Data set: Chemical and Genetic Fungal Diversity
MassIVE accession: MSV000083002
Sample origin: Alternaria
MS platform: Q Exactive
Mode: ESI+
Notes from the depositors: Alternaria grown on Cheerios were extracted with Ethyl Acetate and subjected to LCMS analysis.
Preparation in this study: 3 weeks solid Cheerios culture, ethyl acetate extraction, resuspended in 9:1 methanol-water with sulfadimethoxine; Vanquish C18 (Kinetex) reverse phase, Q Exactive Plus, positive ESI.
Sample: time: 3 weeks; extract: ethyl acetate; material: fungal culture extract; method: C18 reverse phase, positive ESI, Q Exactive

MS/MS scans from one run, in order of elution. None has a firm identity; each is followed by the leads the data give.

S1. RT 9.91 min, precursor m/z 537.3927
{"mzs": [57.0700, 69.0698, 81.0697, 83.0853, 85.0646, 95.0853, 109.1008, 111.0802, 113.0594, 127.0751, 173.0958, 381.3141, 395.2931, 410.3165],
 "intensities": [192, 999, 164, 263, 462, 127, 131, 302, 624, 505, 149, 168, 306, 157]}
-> Tentative formulas, best first: C35H53O4+ (100% of fragment height). Assuming C35H53O4+: fragment formulas: 395.2931 C27H39O2+, 381.3141 C27H41O+, 173.0958 C12H13O+, 127.0751 C7H11O2+, 113.0594 C6H9O2+, 111.0802 C7H11O+, 109.1008 C8H13+, 95.0853 C7H11+, 85.0646 C5H9O+, 83.0853 C6H11+, 81.0697 C6H9+, 69.0698 C5H9+, 57.0700 C4H9+. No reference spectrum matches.

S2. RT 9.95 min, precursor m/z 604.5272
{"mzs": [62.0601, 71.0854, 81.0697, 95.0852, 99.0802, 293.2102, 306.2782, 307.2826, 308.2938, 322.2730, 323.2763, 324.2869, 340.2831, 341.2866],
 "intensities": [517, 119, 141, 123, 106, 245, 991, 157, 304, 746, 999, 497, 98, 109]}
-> Best ion formula, uncertain: C38H70NO4+. Estimated probability 0.54.
Fragment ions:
340.2831 = C20H38NO3+
322.2730 = C20H36NO2+
308.2938 = C20H38NO+
306.2782 = C20H36NO+
293.2102 = C18H29O3+
99.0802 = C6H11O+
95.0852 = C7H11+
81.0697 = C6H9+
71.0854 = C5H11+
62.0601 = C2H8NO+

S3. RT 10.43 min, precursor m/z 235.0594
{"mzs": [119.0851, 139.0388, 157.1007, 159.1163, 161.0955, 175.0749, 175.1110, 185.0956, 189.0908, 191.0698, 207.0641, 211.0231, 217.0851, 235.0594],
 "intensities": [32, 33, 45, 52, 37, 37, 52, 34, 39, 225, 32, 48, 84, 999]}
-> Best ion formula, uncertain: C12H11O5+.

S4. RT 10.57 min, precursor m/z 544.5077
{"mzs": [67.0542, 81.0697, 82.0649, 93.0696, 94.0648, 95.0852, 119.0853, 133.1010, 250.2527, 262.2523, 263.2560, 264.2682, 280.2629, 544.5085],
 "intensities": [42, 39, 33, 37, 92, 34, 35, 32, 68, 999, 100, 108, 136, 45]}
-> Tentatively the lipid Cer 36:3;O2 (C36H67NO3, [M+H-H2O]+). Estimated probability 0.58.
Fragment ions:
544.5085 = C36H66NO2+ precursor
280.2629 = C18H34NO+
264.2682 = C18H34N+
262.2523 = C18H32N+
250.2527 = C17H32N+
94.0648 = C6H8N+
67.0542 = C5H7+

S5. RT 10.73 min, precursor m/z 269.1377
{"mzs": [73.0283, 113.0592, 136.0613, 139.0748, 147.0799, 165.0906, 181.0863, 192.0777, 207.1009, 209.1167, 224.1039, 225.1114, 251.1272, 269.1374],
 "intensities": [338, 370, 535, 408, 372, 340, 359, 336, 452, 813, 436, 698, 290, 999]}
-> Tentatively COc1cc(C(C)=CC(C)(O)C(C)O)oc(=O)c1C or a related isomer (C14H20O5, [M+H]+). Estimated probability 0.50.
Fragment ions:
269.1374 = C14H21O5+ precursor
251.1272 = C14H19O4+ (H2O lost)
225.1114 = C12H17O4+ (C2H4O lost)
224.1039 = C12H16O4+•
209.1167 = C12H17O3+ (C2H4O2 lost)
207.1009 = C12H15O3+ (C2H6O2 lost)
192.0777 = C11H12O3+•
181.0863 = C10H13O3+ (C4H8O2 lost)
165.0906 = C10H13O2+
147.0799 = C10H11O+
139.0748 = C8H11O2+
113.0592 = C6H9O2+
73.0283 = C3H5O2+
Candidates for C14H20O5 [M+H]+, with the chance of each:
COc1cc(C(C)=CC(C)(O)C(C)O)oc(=O)c1C (0.11)
COc1cc(C(C)(O)C=C(C)C(C)O)oc(=O)c1C (0.04)
other (0.85)

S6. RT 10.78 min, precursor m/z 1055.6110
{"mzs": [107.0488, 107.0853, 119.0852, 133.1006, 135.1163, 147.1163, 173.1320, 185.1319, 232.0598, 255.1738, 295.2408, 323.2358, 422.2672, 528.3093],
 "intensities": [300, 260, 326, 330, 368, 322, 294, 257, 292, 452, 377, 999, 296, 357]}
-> Likely formula C34H41NO4 ([2M+H]+, ion C68H83N2O8+). Another ion of the same compound would help confirm this. Estimated probability 0.75.
Fragment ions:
422.2672 = C27H36NO3+
323.2358 = C23H31O+
295.2408 = C22H31+
255.1738 = C18H23O+
232.0598 = C12H10NO4+
185.1319 = C14H17+
173.1320 = C13H17+
135.1163 = C10H15+
119.0852 = C9H11+
107.0853 = C8H11+
107.0488 = C7H7O+

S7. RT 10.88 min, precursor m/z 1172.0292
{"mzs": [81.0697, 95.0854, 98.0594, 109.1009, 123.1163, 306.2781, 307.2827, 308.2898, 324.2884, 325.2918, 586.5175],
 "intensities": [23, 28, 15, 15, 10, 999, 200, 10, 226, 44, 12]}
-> Likely formula C38H67NO3 ([2M+H]+, ion C76H135N2O6+). Another ion of the same compound would help confirm this. Estimated probability 0.82.
Fragment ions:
324.2884 = C20H38NO2+
306.2781 = C20H36NO+

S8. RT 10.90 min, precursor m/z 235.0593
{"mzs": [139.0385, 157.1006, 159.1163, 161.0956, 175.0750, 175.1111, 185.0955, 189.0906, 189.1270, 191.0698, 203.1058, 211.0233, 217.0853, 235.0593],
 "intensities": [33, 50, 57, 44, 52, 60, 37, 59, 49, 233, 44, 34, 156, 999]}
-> Best ion formula, uncertain: C12H11O5+.

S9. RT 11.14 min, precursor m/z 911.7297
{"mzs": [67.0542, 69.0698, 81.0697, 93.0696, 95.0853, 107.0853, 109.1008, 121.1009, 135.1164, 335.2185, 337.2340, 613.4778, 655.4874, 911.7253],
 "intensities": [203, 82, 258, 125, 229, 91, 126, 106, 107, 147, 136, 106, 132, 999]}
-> Best ion formula, uncertain: C55H100NaO8+.
Fragment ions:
911.7253 = C55H100NaO8+ precursor
655.4874 = C39H68NaO6+
613.4778 = C37H66NaO5+
337.2340 = C18H34NaO4+
335.2185 = C18H32NaO4+
135.1164 = C10H15+
109.1008 = C8H13+
107.0853 = C8H11+
95.0853 = C7H11+
93.0696 = C7H9+
81.0697 = C6H9+
69.0698 = C5H9+
67.0542 = C5H7+

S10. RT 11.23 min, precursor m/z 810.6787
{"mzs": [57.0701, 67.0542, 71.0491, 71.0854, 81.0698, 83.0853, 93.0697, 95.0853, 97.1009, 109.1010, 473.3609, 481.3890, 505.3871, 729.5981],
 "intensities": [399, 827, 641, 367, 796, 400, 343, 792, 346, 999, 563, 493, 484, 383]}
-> Small ions: 109.1010 C8H13+, 97.1009 C7H13+, 95.0853 C7H11+, 93.0697 C7H9+, 83.0853 C6H11+, 81.0698 C6H9+, 71.0854 C5H11+, 71.0491 C4H7O+, 67.0542 C5H7+, 57.0701 C4H9+. Formula: undetermined. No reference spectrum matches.

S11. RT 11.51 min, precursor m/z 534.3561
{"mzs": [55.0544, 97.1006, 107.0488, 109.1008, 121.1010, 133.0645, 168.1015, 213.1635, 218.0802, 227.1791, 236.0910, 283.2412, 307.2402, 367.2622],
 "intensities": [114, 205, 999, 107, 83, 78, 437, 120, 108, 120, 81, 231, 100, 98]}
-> Tentative formulas, best first: C34H48NO4+ (97% of fragment height). Assuming C34H48NO4+: assigned ions: 367.2622 C25H35O2+, 307.2402 C23H31+, 283.2412 C21H31+, 236.0910 C12H14NO4+, 227.1791 C17H23+, 218.0802 C12H12NO3+, 213.1635 C16H21+, 168.1015 C9H14NO2+, 133.0645 C9H9O+, 109.1008 C8H13+, 107.0488 C7H7O+, 97.1006 C7H13+, 55.0544 C4H7+. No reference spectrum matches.

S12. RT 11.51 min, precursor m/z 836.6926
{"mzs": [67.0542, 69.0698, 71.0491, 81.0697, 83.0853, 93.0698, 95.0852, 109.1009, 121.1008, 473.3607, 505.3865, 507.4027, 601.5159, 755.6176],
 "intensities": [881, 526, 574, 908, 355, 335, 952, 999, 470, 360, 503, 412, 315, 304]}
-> Small ions: 109.1009 C8H13+, 95.0852 C7H11+, 93.0698 C7H9+, 83.0853 C6H11+, 81.0697 C6H9+, 71.0491 C4H7O+, 69.0698 C5H9+, 67.0542 C5H7+. Formula: undetermined. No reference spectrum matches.

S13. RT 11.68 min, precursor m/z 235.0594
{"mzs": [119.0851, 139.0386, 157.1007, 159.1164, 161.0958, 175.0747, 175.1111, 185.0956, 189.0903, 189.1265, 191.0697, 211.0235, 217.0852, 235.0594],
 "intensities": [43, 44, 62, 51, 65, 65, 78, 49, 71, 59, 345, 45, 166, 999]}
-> Best ion formula, uncertain: C12H11O5+.

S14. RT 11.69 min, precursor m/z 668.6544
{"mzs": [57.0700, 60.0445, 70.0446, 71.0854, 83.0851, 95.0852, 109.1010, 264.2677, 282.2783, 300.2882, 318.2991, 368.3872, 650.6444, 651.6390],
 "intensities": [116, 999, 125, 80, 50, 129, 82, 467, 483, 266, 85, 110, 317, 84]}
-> Probably Cer 42:0;O3, C42H85NO4, as [M+H]+. Estimated probability 0.72.
Fragment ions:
650.6444 = C42H84NO3+ (H2O lost)
368.3872 = C24H50NO+
318.2991 = C18H40NO3+
300.2882 = C18H38NO2+
282.2783 = C18H36NO+
264.2677 = C18H34N+
109.1010 = C8H13+
95.0852 = C7H11+
83.0851 = C6H11+
71.0854 = C5H11+
60.0445 = C2H6NO+
57.0700 = C4H9+

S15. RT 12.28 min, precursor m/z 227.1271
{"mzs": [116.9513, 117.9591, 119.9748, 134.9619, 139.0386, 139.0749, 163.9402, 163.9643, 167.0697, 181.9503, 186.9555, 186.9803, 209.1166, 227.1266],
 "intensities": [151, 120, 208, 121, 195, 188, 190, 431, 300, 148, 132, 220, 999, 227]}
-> Likely formula C12H18O4 ([M+H]+, ion C12H19O4+).
